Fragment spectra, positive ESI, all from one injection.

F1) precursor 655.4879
655.489 <100> (precursor)
375.249 <23> (C21H36NaO4+)
319.224 <16> (C18H32NaO3+)
109.101 <7> (C8H13+)
95.085 <6> (C7H11+)
81.070 <5> (C6H9+)
67.054 <5> (C5H7+)
303.231 <4> (C20H31O2+)
69.070 <3> (C5H9+)
329.211 <3> (C21H29O3+)
337.273 <3> (C21H37O3+)
93.070 <3> (C7H9+)
107.085 <3> (C8H11+)
301.216 <2> (C20H29O2+)
83.085 <2> (C6H11+)
376.254 <2>
179.143 <2> (C12H19O+)
121.101 <2> (C9H13+)
119.085 <2> (C9H11+)
133.101 <2> (C10H13+)
135.116 <2> (C10H15+)
57.070 <2> (C4H9+)
55.054 <2> (C4H7+)
97.101 <2> (C7H13+)
177.127 <2> (C12H17O+)
320.228 <1>
147.116 <1> (C11H15+)
79.054 <1> (C6H7+)
159.116 <1> (C12H15+)
317.208 <1> (C18H30NaO3+)
161.132 <1> (C12H17+)
71.085 <1> (C5H11+)
313.272 <1> (C19H37O3+)
261.221 <1> (C18H29O+)
339.289 <1> (C21H39O3+)
105.070 <1> (C8H9+)
ID: Best ion formula, uncertain: C39H68NaO6+. It comes off at 10.3 min.

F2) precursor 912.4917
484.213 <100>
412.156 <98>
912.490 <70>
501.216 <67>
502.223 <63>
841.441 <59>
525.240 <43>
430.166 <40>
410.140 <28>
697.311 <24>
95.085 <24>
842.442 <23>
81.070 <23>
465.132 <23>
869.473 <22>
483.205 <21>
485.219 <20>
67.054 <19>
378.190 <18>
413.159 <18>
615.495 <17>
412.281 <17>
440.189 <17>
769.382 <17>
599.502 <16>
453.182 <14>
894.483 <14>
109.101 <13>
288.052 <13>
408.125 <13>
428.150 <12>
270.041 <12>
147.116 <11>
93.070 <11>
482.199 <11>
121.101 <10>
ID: Mass differences fit H2O to 894.483. Low-mass fragments fit 147.116 C11H15+, 121.101 C9H13+, 109.101 C8H13+, 95.085 C7H11+, 93.070 C7H9+, 81.070 C6H9+, 67.054 C5H7+. It comes off at 10.2 min.

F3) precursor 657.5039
657.504 <100> (precursor)
319.223 <12> (C18H32NaO3+)
375.249 <9> (C21H36NaO4+)
95.085 <5> (C7H11+)
339.288 <4> (C21H39O3+)
81.070 <4> (C6H9+)
109.101 <4> (C8H13+)
376.251 <4>
301.213 <3> (C18H30NaO2+)
83.085 <2> (C6H11+)
135.116 <2> (C10H15+)
69.070 <2> (C5H9+)
121.101 <2> (C9H13+)
67.054 <2> (C5H7+)
613.480 <2>
93.070 <2> (C7H9+)
57.070 <2> (C4H9+)
107.085 <2> (C8H11+)
320.227 <2>
123.044 <1> (C7H7O2+)
97.101 <1> (C7H13+)
133.101 <1> (C10H13+)
119.085 <1> (C9H11+)
105.070 <1> (C8H9+)
79.054 <1> (C6H7+)
123.117 <1> (C9H15+)
377.262 <1>
117.054 <1> (C5H9O3+)
282.278 <1>
303.230 <1> (C20H31O2+)
331.222 <1>
60.044 <1>
149.132 <1> (C11H17+)
349.237 <1> (C21H33O4+)
69.936 <1>
147.117 <1> (C11H15+)
ID: Best ion formula, uncertain: C39H70NaO6+. It comes off at 10.2 min.

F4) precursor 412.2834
214.107 <100>
182.117 <71> (C10H16NO2+)
412.283 <49> (precursor)
394.273 <22> (C26H36NO2+ loss of H2O)
170.117 <17> (C9H16NO2+)
213.163 <14> (C16H21+ loss of C10H17NO3)
225.163 <11> (C17H21+ loss of C9H17NO3)
143.085 <10> (C11H11+)
196.096 <9> (C10H14NO3+)
231.174 <9> (C16H23O+ loss of C10H15NO2)
384.289 <8> (C25H38NO2+ loss of CO)
196.133 <8> (C11H18NO2+)
217.195 <8> (C16H25+ loss of C10H13NO3)
224.164 <7> (C13H22NO2+ loss of C13H16O)
215.110 <6>
95.085 <5> (C7H11+)
201.163 <5> (C15H21+)
183.120 <5>
97.065 <5> (C6H9O+)
119.085 <5> (C9H11+)
109.101 <4> (C8H13+)
395.277 <4>
243.174 <4>
199.148 <4>
140.034 <3>
161.132 <3>
355.213 <3>
ID: Composition C26H38NO3+; not identified further. Class: Prenol lipids. Confidence 0.99. It comes off at 10.2 min.

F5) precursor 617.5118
617.511 <100> (precursor)
95.085 <48> (C7H11+)
81.070 <47> (C6H9+)
339.288 <31> (C21H39O3+)
67.054 <30> (C5H7+)
109.101 <29> (C8H13+)
261.221 <26> (C18H29O+)
121.101 <26> (C9H13+)
135.117 <22> (C10H15+)
599.502 <21> (C39H67O4+ loss of H2O)
69.070 <21> (C5H9+)
93.070 <20> (C7H9+)
83.085 <20> (C6H11+)
107.085 <20> (C8H11+)
335.257 <18> (C21H35O3+)
97.101 <15> (C7H13+)
149.132 <15> (C11H17+)
123.116 <15> (C9H15+)
119.085 <12> (C9H11+)
79.054 <12> (C6H7+)
133.101 <11> (C10H13+)
57.070 <11> (C4H9+)
163.148 <11> (C12H19+)
243.210 <10> (C18H27+)
145.101 <10> (C11H13+)
105.070 <10> (C8H9+)
173.132 <9> (C13H17+)
55.054 <9> (C4H7+)
147.116 <9> (C11H15+)
525.465 <9> (C36H61O2+ loss of C3H8O3)
131.085 <8> (C10H11+)
161.132 <8> (C12H17+)
71.085 <8> (C5H11+)
159.116 <8> (C12H15+)
137.132 <7> (C10H17+)
187.148 <7> (C14H19+)
ID: Best ion formula, uncertain: C39H69O5+. It comes off at 10.2 min.

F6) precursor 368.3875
368.387 <100> (precursor)
130.159 <10> (C8H20N+)
312.325 <4> (C20H42NO+ loss of C4H8)
57.070 <1> (C4H9+)
74.096 <1> (C4H12N+)
256.264 <1> (C16H34NO+ loss of C8H16)
71.086 <1> (C5H11+)
313.328 <1>
ID: Tentatively N,N-dibutylhexadecanamide, CCCCCCCCCCCCCCCC(=O)N(CCCC)CCCC or a related isomer (C24H49NO, [M+H]+). Class: Fatty Acyls. Confidence 0.51. It comes off at 10.2 min.
Ranked candidates for C24H49NO [M+H]+: 51% N,N-dibutylhexadecanamide, CCCCCCCCCCCCCCCC(=O)N(CCCC)CCCC; 49% other

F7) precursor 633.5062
277.216 <100> (C18H29O2+)
615.496 <76> (C39H67O5+ loss of H2O)
179.143 <72> (C12H19O+)
71.085 <69> (C5H11+)
339.288 <66> (C21H39O3+)
99.080 <60> (C6H11O+)
81.070 <58> (C6H9+)
95.085 <53> (C7H11+)
351.252 <51> (C21H35O4+)
93.070 <49> (C7H9+)
135.116 <45> (C10H15+)
121.101 <42> (C9H13+)
59.061 <39>
67.054 <38> (C5H7+)
161.132 <34> (C12H17+)
83.085 <34> (C6H11+)
69.070 <34> (C5H9+)
107.085 <33> (C8H11+)
109.101 <27> (C8H13+)
151.111 <25> (C10H15O+)
97.101 <23> (C7H13+)
149.132 <22> (C11H17+)
79.054 <21> (C6H7+)
105.070 <21> (C8H9+)
147.117 <20> (C11H15+)
295.226 <17> (C18H31O3+)
55.054 <17> (C4H7+)
91.054 <17> (C7H7+)
133.101 <16> (C10H13+)
616.499 <16>
119.085 <16> (C9H11+)
337.273 <13> (C21H37O3+)
57.070 <13> (C4H9+)
493.400 <13>
163.111 <13> (C11H15O+)
163.148 <11> (C12H19+)
ID: Best ion formula, uncertain: C39H69O6+. It comes off at 10.3 min.

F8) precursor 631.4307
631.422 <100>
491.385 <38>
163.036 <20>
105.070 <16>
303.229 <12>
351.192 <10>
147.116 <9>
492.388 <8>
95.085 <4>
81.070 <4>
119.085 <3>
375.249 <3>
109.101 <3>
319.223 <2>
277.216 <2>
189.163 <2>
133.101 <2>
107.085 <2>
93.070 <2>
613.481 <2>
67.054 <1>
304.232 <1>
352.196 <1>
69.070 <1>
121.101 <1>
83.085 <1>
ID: Low-mass fragments fit 147.116 C11H15+, 119.085 C9H11+, 109.101 C8H13+, 105.070 C8H9+, 95.085 C7H11+, 81.070 C6H9+. It comes off at 10.2 min.

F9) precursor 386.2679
214.107 <100>
386.267 <59> (precursor)
368.257 <46> (C24H34NO2+ loss of H2O)
170.117 <44> (C9H16NO2+)
173.132 <29> (C13H17+)
196.133 <24> (C11H18NO2+ loss of C13H18O)
191.179 <15> (C14H23+ loss of C10H13NO3)
199.148 <10> (C15H19+ loss of C9H17NO3)
175.148 <10> (C13H19+)
196.096 <9> (C10H14NO3+ loss of C14H22)
215.110 <9>
182.117 <8> (C10H16NO2+)
119.085 <7> (C9H11+)
369.261 <6>
95.085 <6> (C7H11+)
189.164 <6> (C14H21+ loss of C10H15NO3)
247.167 <5>
311.187 <5>
121.101 <4> (C9H13+)
147.117 <4> (C11H15+)
217.159 <4>
358.272 <3>
135.116 <3>
ID: Ion C24H36NO3+, likely [M+H]+ of C24H35NO3; structure open. Confidence 0.92. It comes off at 10.2 min.

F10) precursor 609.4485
109.101 <100> (C8H13+)
329.210 <79> (C21H29O3+)
194.117 <30>
311.200 <22> (C21H27O2+)
147.116 <20> (C11H15+)
189.163 <18> (C14H21+)
453.306 <18>
481.301 <17>
114.055 <16>
141.054 <15> (C7H9O3+)
247.132 <14> (C15H19O3+)
145.101 <14> (C11H13+)
119.085 <14> (C9H11+)
157.097 <13>
187.148 <13> (C14H19+)
123.044 <12> (C7H7O2+)
133.101 <12> (C10H13+)
293.189 <11> (C21H25O+)
221.117 <11> (C13H17O3+)
273.148 <10> (C17H21O3+)
95.049 <10> (C6H7O+)
107.085 <10> (C8H11+)
105.070 <10> (C8H9+)
67.054 <10> (C5H7+)
81.070 <9> (C6H9+)
159.116 <9> (C12H15+)
454.309 <9>
201.163 <9> (C15H21+)
482.304 <9>
58.065 <8>
95.085 <7> (C7H11+)
195.119 <7>
330.213 <6>
255.137 <6> (C17H19O2+)
465.131 <6>
100.112 <5>
ID: Ion C39H61O5+, likely [M+H]+ of C39H60O5; structure open. A better scan would help confirm this. Confidence 0.74. It comes off at 10.2 min.

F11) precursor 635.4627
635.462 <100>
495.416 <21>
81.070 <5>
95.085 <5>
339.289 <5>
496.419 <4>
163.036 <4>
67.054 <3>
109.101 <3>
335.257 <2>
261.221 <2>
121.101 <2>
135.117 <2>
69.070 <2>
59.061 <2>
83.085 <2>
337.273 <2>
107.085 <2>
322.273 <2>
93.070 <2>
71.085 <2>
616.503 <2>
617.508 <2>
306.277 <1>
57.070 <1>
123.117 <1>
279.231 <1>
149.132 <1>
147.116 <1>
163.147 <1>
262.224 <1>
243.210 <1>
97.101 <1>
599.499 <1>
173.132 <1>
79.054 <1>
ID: Low-mass fragments fit 163.147 C12H19+, 149.132 C11H17+, 147.116 C11H15+, 135.117 C10H15+, 123.117 C9H15+, 121.101 C9H13+, 109.101 C8H13+, 107.085 C8H11+, 95.085 C7H11+, 93.070 C7H9+, 83.085 C6H11+, 81.070 C6H9+, 71.085 C5H11+, 69.070 C5H9+, 67.054 C5H7+, 59.061 C2H7N2+, 57.070 C4H9+. It comes off at 10.2 min.

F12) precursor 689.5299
689.530 <100> (precursor)
353.265 <19> (C19H38NaO4+)
409.291 <9> (C22H42NaO5+)
337.273 <6> (C21H37O3+)
81.070 <4> (C6H9+)
95.085 <4> (C7H11+)
67.054 <2> (C5H7+)
354.268 <2>
109.101 <2> (C8H13+)
83.085 <2> (C6H11+)
69.070 <2> (C5H9+)
410.296 <1>
97.101 <1> (C7H13+)
123.116 <1> (C9H15+)
393.260 <1> (C21H38NaO5+)
107.085 <1> (C8H11+)
654.496 <1>
263.237 <1> (C18H31O+)
391.259 <1>
338.277 <1>
93.069 <1> (C7H9+)
55.054 <1> (C4H7+)
245.226 <1> (C18H29+)
133.101 <1> (C10H13+)
655.489 <1>
121.101 <1> (C9H13+)
149.132 <1> (C11H17+)
161.132 <1> (C12H17+)
653.491 <1>
147.117 <1> (C11H15+)
392.263 <1>
105.070 <1>
ID: Ion C40H74NaO7+, likely [M+Na]+ of C40H74O7; structure open. A better scan would help confirm this. Confidence 0.70. It comes off at 10.3 min.

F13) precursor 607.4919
194.117 <100>
277.216 <87> (C18H29O2+)
453.306 <77>
71.085 <74> (C5H11+)
179.143 <59> (C12H19O+)
481.301 <58>
589.481 <58> (C37H65O5+ loss of H2O)
313.273 <55> (C19H37O3+)
99.080 <55> (C6H11O+)
351.252 <53> (C21H35O4+)
114.055 <46>
95.085 <41> (C7H11+)
81.070 <39> (C6H9+)
157.097 <39>
161.132 <31> (C12H17+)
151.111 <29> (C10H15O+)
93.070 <27> (C7H9+)
57.070 <26> (C4H9+)
135.117 <26> (C10H15+)
67.054 <22> (C5H7+)
107.085 <21> (C8H11+)
83.085 <20> (C6H11+)
58.065 <20>
109.101 <20> (C8H13+)
121.101 <19> (C9H13+)
69.070 <18> (C5H9+)
100.112 <18>
147.116 <18> (C11H15+)
105.070 <17> (C8H9+)
295.226 <17> (C18H31O3+)
175.108 <16>
271.165 <16>
91.054 <15> (C7H7+)
85.101 <14> (C6H13+)
368.255 <14> (C21H36O5+•)
79.054 <14> (C6H7+)
ID: Composition C37H67O6+; not identified further. Class: Glycerolipids. Confidence 0.99. It comes off at 10.3 min.

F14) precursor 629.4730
629.472 <100> (precursor)
317.208 <16> (C18H30NaO3+)
373.234 <14> (C21H34NaO4+)
81.070 <3> (C6H9+)
95.085 <2> (C7H11+)
313.273 <2> (C19H37O3+)
71.086 <2> (C5H11+)
57.070 <2> (C4H9+)
318.211 <2>
67.054 <2> (C5H7+)
213.075 <2> (C10H13O5+)
93.070 <2> (C7H9+)
374.236 <2>
109.101 <1> (C8H13+)
83.085 <1> (C6H11+)
121.101 <1> (C9H13+)
107.085 <1> (C8H11+)
602.386 <1>
277.216 <1> (C18H29O2+)
293.209 <1>
611.462 <1> (C37H64NaO5+ loss of H2O)
85.101 <1> (C6H13+)
275.200 <1> (C18H27O2+)
69.070 <1> (C5H9+)
99.081 <1> (C6H11O+)
97.101 <1>
ID: Best ion formula, uncertain: C37H66NaO6+. It comes off at 10.3 min.

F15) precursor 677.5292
677.529 <100> (precursor)
339.250 <19> (C18H36NaO4+)
395.276 <9> (C21H40NaO5+)
463.135 <7>
607.266 <6>
95.085 <3> (C7H11+)
339.288 <3> (C21H39O3+)
81.070 <2> (C6H9+)
74.096 <2>
410.163 <2>
340.256 <2>
109.101 <2> (C8H13+)
69.070 <2> (C5H9+)
83.085 <2> (C6H11+)
107.085 <1> (C8H11+)
121.101 <1> (C9H13+)
635.297 <1>
67.054 <1> (C5H7+)
396.280 <1>
261.221 <1> (C18H29O+)
277.216 <1> (C18H29O2+)
613.482 <1>
97.101 <1> (C7H13+)
337.273 <1> (C21H37O3+)
436.147 <1>
614.483 <1>
149.132 <1> (C11H17+)
93.069 <1> (C7H9+)
135.117 <1> (C10H15+)
ID: Best ion formula, uncertain: C39H74NaO7+. It comes off at 10.2 min.

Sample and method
Organism: Alternaria
Mass spectrometer: Q Exactive
Study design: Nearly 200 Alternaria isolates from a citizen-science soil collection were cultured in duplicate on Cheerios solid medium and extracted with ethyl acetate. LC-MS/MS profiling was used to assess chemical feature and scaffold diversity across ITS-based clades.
Time: 3 weeks
Extract: ethyl acetate
Method: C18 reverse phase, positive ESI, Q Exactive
Material: fungal culture extract
Project: Chemical and Genetic Fungal Diversity
